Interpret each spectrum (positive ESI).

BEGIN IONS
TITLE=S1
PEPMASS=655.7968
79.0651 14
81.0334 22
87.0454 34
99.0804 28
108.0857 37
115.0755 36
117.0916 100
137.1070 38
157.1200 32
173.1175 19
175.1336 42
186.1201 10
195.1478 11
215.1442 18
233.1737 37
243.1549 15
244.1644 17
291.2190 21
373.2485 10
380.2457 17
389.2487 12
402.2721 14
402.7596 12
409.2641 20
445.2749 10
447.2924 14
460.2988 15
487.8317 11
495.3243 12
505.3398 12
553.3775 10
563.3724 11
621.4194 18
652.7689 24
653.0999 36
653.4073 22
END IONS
Small ions: 173.1175 C9H17O3+, 137.1070 C8H13N2+, 117.0916 C6H13O2+, 115.0755 C6H11O2+, 99.0804 C6H11O+, 81.0334 C5H5O+. Retention time: 553 s.

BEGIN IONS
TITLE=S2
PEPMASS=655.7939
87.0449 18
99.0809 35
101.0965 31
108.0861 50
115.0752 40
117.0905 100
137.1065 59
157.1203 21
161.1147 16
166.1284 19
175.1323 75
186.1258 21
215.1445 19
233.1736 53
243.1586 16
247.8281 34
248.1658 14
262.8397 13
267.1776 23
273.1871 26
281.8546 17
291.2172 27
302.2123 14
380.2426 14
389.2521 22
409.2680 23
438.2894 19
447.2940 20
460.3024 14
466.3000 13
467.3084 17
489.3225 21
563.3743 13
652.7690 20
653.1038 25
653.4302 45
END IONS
Small ions: 137.1065 C8H13N2+, 115.0752 C6H11O2+, 101.0965 C6H13O+, 99.0809 C6H11O+. Retention time: 555 s.

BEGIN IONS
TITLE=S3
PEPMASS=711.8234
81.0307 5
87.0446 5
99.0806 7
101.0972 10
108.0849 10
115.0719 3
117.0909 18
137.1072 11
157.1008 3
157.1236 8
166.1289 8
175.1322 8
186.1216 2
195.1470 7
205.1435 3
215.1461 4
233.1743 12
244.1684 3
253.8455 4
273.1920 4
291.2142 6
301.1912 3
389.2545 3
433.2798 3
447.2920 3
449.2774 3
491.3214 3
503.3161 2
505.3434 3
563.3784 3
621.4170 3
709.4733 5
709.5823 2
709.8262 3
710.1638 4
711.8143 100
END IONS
Small ions: 157.1008 C12H13+, 137.1072 C8H13N2+, 117.0909 C6H13O2+, 99.0806 C6H11O+, 87.0446 C4H7O2+. Retention time: 558 s.

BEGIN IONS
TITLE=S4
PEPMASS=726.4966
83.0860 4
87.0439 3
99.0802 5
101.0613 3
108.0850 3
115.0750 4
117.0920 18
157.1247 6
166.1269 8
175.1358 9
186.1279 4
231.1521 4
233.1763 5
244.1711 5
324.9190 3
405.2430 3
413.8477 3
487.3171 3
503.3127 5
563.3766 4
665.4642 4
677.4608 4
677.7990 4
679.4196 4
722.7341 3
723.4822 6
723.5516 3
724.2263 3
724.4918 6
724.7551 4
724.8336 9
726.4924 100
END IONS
Small ions: 115.0750 C6H11O2+, 99.0802 C6H11O+, 87.0439 C4H7O2+, 83.0860 C6H11+. Retention time: 555 s.

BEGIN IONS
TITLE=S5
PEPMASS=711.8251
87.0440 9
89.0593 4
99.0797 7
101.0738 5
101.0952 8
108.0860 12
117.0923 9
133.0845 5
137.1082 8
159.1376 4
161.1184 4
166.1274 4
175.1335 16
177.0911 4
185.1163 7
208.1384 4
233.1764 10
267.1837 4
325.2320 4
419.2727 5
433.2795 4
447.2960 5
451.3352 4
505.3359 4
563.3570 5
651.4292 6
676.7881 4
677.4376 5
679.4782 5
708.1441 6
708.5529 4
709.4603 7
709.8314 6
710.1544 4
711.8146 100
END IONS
Neutral losses: H2O + NH3 to 676.7881. Small ions: 159.1376 C9H19O2+, 89.0593 C4H9O2+, 87.0440 C4H7O2+. Often a marker: 89.0593 (polyethylene glycol unit); isomers are possible. Retention time: 556 s.

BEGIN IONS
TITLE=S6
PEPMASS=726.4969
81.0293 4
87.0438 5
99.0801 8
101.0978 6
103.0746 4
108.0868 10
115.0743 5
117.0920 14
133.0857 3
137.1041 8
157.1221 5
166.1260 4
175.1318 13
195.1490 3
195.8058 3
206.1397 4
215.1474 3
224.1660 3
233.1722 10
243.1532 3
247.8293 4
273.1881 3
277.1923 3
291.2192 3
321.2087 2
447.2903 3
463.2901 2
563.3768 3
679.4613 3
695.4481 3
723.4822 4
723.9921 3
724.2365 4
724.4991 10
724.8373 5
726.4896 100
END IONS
Small ions: 157.1221 C9H17O2+, 133.0857 C6H13O3+, 99.0801 C6H11O+, 87.0438 C4H7O2+. Often a marker: 133.0857 (polyethylene glycol unit); isomers are possible. Retention time: 557 s.

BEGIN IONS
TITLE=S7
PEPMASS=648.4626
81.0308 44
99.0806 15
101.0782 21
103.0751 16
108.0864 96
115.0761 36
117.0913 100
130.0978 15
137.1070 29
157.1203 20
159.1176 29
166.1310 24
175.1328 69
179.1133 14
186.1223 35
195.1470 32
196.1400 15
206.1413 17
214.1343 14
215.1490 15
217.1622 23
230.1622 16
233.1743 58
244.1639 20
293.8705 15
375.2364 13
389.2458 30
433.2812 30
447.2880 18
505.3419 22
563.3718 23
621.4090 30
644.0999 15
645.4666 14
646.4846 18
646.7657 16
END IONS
Small ions: 137.1070 C8H13N2+, 117.0913 C6H13O2+, 103.0751 C5H11O2+, 99.0806 C6H11O+. Retention time: 555 s.

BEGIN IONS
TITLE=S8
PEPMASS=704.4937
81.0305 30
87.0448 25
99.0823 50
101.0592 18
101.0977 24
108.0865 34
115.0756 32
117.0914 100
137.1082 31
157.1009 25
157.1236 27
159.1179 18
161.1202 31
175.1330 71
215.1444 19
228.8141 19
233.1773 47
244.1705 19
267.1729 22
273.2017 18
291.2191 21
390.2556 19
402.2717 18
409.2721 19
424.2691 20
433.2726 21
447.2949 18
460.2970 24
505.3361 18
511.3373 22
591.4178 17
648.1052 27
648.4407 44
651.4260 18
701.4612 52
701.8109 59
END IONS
Small ions: 157.1009 C12H13+, 117.0914 C6H13O2+, 115.0756 C6H11O2+. Retention time: 558 s.

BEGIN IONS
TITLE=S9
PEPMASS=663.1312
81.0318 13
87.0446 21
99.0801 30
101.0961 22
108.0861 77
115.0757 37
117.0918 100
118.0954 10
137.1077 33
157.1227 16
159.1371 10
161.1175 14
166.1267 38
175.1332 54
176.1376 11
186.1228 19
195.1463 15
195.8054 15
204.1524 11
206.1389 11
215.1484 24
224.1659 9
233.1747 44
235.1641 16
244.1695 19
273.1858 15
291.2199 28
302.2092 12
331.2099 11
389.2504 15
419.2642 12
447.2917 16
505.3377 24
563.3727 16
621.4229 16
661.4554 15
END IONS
Small ions: 161.1175 C8H17O3+, 157.1227 C9H17O2+, 137.1077 C8H13N2+, 115.0757 C6H11O2+, 101.0961 C6H13O+, 99.0801 C6H11O+, 87.0446 C4H7O2+. Retention time: 553 s.

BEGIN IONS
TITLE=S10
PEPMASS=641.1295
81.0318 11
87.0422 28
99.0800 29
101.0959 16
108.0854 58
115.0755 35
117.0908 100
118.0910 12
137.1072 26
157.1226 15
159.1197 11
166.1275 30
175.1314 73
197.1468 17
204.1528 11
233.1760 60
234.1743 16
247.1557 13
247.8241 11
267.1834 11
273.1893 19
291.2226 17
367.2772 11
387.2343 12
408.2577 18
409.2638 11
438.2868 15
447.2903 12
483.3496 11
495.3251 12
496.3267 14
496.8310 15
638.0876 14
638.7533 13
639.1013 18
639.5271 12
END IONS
Small ions: 157.1226 C9H17O2+, 137.1072 C8H13N2+, 117.0908 C6H13O2+, 115.0755 C6H11O2+, 101.0959 C6H13O+. Retention time: 557 s.

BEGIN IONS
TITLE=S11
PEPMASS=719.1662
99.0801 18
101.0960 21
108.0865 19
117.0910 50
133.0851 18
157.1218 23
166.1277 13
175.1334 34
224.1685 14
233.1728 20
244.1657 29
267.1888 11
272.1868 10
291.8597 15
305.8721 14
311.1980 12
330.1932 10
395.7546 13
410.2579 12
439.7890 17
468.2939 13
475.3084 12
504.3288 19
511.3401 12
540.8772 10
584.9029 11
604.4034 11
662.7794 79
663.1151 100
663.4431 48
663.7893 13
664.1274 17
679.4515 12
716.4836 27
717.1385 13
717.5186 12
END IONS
Small ions: 117.0910 C6H13O2+, 101.0960 C6H13O+, 99.0801 C6H11O+. Retention time: 558 s.

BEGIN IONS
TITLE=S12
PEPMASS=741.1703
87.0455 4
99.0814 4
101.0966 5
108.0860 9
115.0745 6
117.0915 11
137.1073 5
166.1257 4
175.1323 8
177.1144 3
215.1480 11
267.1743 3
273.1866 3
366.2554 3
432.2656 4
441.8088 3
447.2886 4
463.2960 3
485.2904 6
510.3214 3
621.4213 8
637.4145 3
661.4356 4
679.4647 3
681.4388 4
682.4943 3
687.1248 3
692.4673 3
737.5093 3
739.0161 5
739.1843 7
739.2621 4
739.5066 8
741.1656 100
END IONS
Small ions: 137.1073 C8H13N2+, 117.0915 C6H13O2+, 101.0966 C6H13O+. Retention time: 554 s.

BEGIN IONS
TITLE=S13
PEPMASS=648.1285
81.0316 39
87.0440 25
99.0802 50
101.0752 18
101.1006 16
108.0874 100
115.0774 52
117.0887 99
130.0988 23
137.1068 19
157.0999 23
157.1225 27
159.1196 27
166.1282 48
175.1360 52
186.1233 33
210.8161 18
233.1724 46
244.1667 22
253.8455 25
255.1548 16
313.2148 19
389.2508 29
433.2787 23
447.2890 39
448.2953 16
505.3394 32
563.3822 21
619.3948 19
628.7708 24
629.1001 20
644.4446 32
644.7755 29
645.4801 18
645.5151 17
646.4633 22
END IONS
Small ions: 157.1225 C9H17O2+, 137.1068 C8H13N2+, 99.0802 C6H11O+, 87.0440 C4H7O2+. Retention time: 554 s.

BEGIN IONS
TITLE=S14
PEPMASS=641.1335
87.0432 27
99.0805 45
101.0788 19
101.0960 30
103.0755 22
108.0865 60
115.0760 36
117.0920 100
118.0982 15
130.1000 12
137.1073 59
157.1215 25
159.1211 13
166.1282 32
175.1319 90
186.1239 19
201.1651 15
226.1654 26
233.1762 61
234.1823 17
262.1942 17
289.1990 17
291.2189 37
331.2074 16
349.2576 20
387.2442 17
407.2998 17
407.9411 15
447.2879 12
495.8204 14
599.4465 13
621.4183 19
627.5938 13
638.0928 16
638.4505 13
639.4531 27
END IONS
Small ions: 137.1073 C8H13N2+, 103.0755 C5H11O2+, 101.0960 C6H13O+, 99.0805 C6H11O+, 87.0432 C4H7O2+. Retention time: 555 s.

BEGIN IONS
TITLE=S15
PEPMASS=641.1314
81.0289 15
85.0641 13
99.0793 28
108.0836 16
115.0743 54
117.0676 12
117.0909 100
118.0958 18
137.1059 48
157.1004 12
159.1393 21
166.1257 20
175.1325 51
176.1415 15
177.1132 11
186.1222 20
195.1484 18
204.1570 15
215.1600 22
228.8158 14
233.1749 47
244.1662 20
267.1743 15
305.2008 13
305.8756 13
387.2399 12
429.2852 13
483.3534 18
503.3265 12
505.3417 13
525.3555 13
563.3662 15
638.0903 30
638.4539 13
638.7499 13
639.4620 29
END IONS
Small ions: 157.1004 C12H13+, 117.0909 C6H13O2+. Retention time: 556 s.

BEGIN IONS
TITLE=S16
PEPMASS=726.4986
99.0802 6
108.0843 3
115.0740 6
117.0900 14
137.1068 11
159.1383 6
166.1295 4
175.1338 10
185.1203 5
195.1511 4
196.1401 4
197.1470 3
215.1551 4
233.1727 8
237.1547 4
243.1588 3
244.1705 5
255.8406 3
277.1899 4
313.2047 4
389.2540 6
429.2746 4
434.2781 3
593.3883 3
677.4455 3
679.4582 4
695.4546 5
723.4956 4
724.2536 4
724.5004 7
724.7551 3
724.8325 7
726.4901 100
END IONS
Neutral losses: CH5N to 695.4546. Small ions: 159.1383 C9H19O2+, 137.1068 C8H13N2+, 99.0802 C6H11O+. Retention time: 555 s.
